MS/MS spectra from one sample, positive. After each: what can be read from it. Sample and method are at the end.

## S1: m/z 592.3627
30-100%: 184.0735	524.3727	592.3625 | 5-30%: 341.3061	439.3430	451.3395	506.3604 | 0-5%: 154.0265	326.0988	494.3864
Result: Tentative formulas, best first: C29H55NO9P+ (91% of fragment height). Retention time: 2.5 min.

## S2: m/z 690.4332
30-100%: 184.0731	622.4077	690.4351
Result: Tentatively the lipid PS 29:2 (C35H64NO10P, [M+H]+). Estimated probability 0.61. Retention time: 2.5 min.
Peaks: 622.4077 C31H61NO9P+ loss of C4H4O | 690.4351 C35H65NO10P+ (precursor)

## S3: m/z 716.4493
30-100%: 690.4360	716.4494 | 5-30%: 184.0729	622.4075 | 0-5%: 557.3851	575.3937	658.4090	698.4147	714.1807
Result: Tentatively the lipid PS 31:3 (C37H66NO10P, [M+H]+). Estimated probability 0.60. Retention time: 2.5 min.
Peaks: 622.4075 C31H61NO9P+ loss of C6H6O | 690.4360 C35H65NO10P+ loss of C2H2 | 716.4494 C37H67NO10P+ (precursor)

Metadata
Sample origin: Rattus norvegicus
Preparation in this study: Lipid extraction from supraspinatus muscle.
Run details: health: rotator cuff tear; setting: left shoulder; material: supraspinatus muscle; time: 0 days after surgery
Project: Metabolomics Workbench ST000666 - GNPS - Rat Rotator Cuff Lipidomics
